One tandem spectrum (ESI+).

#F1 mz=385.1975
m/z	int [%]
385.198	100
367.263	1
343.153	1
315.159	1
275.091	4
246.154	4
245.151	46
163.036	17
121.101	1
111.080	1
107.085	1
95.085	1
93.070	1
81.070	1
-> Ion C21H30NaO5+, likely [M+Na]+ of C21H30O5; structure open. Eluted at 323 s.
Assigned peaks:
- m/z 385.198 C21H30NaO5+ precursor
- m/z 245.151 C14H22NaO2+ (loss of C7H8O3)
- m/z 163.036 C7H8NaO3+

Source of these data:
Sample origin: Alternaria
MS platform: Q Exactive
Sample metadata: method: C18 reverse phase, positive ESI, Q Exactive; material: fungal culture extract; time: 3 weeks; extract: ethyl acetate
Dataset: Chemical and Genetic Fungal Diversity
